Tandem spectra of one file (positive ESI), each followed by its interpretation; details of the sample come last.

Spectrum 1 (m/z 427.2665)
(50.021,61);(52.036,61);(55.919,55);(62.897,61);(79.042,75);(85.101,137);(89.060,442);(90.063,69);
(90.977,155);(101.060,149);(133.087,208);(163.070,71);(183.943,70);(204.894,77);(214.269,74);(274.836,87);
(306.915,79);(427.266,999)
Ion formula C21H40NaO7+; adduct and structure open. Another ion of the same compound would help confirm this. Elutes at 4.1 min.

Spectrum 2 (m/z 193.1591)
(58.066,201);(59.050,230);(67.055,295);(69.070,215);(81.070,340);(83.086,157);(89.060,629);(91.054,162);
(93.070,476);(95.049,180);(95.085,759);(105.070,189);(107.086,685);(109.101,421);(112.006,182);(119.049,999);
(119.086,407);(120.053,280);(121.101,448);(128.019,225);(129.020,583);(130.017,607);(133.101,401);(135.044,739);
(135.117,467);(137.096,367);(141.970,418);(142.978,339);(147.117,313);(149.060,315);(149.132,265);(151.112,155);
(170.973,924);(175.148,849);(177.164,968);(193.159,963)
Ion formula C13H21O+; adduct and structure open. Elutes at 4.0 min.
Annotated peaks: 193.159 = C13H21O+ (precursor); 175.148 = C13H19+ (loss of H2O); 151.112 = C10H15O+ (loss of C3H6); 149.132 = C11H17+ (loss of C2H4O); 147.117 = C11H15+ (loss of C2H6O); 137.096 = C9H13O+ (loss of C4H8); 135.117 = C10H15+ (loss of C3H6O); 133.101 = C10H13+ (loss of C3H8O); 121.101 = C9H13+ (loss of C4H8O); 119.086 = C9H11+ (loss of C4H10O); 109.101 = C8H13+ (loss of C5H8O); 107.086 = C8H11+ (loss of C5H10O); 105.070 = C8H9+ (loss of C5H12O); 95.085 = C7H11+ (loss of C6H10O); 95.049 = C6H7O+ (loss of C7H14); 93.070 = C7H9+; 91.054 = C7H7+; 83.086 = C6H11+; 81.070 = C6H9+; 69.070 = C5H9+; 67.055 = C5H7+; 59.050 = C3H7O+

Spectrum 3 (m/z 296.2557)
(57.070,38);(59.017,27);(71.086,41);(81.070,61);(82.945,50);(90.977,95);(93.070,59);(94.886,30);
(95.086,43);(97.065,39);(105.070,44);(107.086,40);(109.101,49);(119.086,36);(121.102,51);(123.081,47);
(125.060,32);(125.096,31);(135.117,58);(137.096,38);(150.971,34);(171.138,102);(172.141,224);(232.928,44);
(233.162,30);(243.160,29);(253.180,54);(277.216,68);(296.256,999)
Best ion formula, uncertain: C16H35NNaO2+. Another ion of the same compound would help confirm this. Elutes at 4.2 min.

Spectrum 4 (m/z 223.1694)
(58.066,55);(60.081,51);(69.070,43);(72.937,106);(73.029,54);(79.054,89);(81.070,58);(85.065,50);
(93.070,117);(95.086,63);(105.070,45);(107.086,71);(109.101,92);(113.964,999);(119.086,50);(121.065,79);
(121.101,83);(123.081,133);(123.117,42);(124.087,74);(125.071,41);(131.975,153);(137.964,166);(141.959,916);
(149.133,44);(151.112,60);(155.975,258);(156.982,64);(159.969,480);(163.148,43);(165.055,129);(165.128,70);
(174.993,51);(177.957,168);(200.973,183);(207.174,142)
Likely formula C14H22O2 ([M+H]+, ion C14H23O2+). Some main peaks are unassigned, so the spectrum may be mixed. Elutes at 4.2 min.

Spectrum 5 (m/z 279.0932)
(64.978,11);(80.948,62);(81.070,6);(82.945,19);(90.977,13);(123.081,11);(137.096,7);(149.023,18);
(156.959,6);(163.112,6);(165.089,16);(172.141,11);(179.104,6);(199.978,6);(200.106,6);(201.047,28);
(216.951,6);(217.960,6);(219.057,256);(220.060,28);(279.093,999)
Best ion formula, uncertain: C18H16OP+. Elutes at 4.1 min.

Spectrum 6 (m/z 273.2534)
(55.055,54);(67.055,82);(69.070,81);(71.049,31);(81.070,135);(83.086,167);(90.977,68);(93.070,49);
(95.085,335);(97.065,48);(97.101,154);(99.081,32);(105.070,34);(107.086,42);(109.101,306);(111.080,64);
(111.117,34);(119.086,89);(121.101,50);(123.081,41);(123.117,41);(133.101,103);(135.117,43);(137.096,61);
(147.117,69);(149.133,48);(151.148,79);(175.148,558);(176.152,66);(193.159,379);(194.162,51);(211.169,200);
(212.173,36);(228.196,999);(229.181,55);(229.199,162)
Losses from the precursor: C2H7N to 228.196. Small ions: 151.148 C11H19+, 109.101 C8H13+, 97.101 C7H13+, 95.085 C7H11+, 83.086 C6H11+, 81.070 C6H9+, 69.070 C5H9+, 67.055 C5H7+, 55.055 C4H7+. Tentative formulas, best first: C15H33N2O2+ 0.11. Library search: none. Elutes at 4.1 min.

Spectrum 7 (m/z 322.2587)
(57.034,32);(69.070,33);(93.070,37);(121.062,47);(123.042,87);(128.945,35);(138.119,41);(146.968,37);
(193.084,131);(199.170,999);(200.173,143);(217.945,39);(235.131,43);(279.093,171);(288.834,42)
Best ion formula, uncertain: C16H36NO5+. Another ion of the same compound would help confirm this. Some main peaks are unassigned, so the spectrum may be mixed. Elutes at 4.3 min.

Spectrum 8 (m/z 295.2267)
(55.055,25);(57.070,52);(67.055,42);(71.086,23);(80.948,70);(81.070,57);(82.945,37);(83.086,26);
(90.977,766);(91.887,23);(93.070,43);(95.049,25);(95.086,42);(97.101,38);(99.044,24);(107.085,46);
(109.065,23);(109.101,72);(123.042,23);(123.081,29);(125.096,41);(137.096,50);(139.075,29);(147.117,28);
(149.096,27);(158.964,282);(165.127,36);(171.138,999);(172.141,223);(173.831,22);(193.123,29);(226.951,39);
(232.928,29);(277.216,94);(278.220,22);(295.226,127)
Ion formula C18H31O3+; adduct and structure open. Some main peaks are unassigned, so the spectrum may be mixed. Elutes at 4.2 min.

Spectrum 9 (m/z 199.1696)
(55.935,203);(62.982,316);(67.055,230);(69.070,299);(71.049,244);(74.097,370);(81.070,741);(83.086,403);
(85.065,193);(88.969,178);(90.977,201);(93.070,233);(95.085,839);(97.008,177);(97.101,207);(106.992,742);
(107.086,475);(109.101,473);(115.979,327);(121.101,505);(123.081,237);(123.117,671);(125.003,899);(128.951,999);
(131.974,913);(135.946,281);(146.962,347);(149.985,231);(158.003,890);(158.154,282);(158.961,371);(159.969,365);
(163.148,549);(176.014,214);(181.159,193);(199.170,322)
Likely formula C12H22O2 ([M+H]+, ion C12H23O2+). Some main peaks are unassigned, so the spectrum may be mixed. Elutes at 4.3 min.

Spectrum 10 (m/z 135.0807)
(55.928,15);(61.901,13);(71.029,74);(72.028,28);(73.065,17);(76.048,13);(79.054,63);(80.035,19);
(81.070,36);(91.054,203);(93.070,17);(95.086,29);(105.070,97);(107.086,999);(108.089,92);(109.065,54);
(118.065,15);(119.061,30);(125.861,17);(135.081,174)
Likely formula C9H10O ([M+H]+, ion C9H11O+). Class: Benzene and substituted derivatives. Elutes at 4.3 min.
Candidates for C9H10O [M+H]+, with the chance of each: 3,4-Dimethylbenzaldehyde, Cc1ccc(C=O)cc1C 0.15; 2,4-Dimethylbenzaldehyde, Cc1ccc(C=O)c(C)c1 0.07; 3,5-Dimethylbenzaldehyde, Cc1cc(C)cc(C=O)c1 0.04; other 0.74
Annotated peaks: 135.081 = C9H11O+ (precursor); 109.065 = C7H9O+ (loss of C2H2); 107.086 = C8H11+ (loss of CO); 105.070 = C8H9+ (loss of CH2O); 91.054 = C7H7+ (loss of C2H4O); 79.054 = C6H7+ (loss of C3H4O)

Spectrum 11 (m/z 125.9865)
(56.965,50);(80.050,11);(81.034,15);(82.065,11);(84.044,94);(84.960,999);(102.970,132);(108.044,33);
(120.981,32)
Probably not a sample metabolite as such: calcium adduct ion, CaC3H4NO2+. Elutes at 4.3 min.

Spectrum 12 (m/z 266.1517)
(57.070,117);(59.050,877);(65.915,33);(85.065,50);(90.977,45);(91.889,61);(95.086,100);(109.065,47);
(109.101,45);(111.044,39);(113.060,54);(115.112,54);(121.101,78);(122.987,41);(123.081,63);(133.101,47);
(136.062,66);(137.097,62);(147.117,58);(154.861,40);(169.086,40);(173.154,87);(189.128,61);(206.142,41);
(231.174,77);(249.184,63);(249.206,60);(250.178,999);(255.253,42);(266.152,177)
Ion formula C13H25KNO2+; adduct and structure open. Another ion of the same compound would help confirm this. Elutes at 4.1 min.

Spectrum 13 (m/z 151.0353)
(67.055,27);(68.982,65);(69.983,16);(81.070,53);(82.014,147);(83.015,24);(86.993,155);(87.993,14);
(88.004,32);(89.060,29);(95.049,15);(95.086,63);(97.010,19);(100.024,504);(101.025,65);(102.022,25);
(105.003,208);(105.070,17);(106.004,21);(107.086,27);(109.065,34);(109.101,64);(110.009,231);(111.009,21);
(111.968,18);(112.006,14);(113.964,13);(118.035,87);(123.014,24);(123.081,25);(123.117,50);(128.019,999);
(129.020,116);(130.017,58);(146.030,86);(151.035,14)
Probably not a sample metabolite as such: magnesium adduct ion, MgC5H7N2O2+. Elutes at 4.1 min.

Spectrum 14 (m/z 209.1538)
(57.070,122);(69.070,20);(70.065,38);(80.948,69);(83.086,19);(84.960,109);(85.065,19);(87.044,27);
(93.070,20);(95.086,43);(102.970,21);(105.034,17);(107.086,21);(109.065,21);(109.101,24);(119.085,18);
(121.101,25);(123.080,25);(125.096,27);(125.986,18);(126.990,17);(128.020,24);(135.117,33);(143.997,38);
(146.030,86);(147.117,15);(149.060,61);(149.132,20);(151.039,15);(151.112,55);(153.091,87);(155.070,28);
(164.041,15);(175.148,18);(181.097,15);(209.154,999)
Losses from the precursor: C4H8 to 153.091, C2H4O2 to 149.132. Small ions: 151.112 C10H15O+, 149.132 C11H17+, 147.117 C11H15+, 135.117 C10H15+, 125.096 C8H13O+, 123.080 C8H11O+, 121.101 C9H13+, 119.085 C9H11+, 109.101 C8H13+, 109.065 C7H9O+, 107.086 C8H11+, 95.086 C7H11+, 93.070 C7H9+, 87.044 C4H7O2+, 85.065 C5H9O+, 83.086 C6H11+, 69.070 C5H9+, 57.070 C4H9+. Formula: undetermined. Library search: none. Elutes at 4.3 min.

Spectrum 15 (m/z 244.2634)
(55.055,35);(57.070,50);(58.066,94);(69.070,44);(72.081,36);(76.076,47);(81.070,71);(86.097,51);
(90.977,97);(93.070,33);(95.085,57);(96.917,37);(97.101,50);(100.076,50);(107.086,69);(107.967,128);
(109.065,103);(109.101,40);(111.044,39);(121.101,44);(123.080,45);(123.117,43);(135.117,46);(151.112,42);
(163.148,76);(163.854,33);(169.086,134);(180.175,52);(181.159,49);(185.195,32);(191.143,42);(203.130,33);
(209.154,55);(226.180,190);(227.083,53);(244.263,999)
Best ion formula, uncertain: C15H34NO+. Elutes at 4.3 min.

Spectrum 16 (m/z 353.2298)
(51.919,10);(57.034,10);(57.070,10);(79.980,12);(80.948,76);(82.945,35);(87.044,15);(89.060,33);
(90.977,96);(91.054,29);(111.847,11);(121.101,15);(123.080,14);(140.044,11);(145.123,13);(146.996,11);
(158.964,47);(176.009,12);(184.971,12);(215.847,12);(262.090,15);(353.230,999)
Best ion formula, uncertain: C18H34NaO5+. This scan alone may not settle the call. Elutes at 4.1 min.

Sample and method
This injection: a blank or control run
Accession: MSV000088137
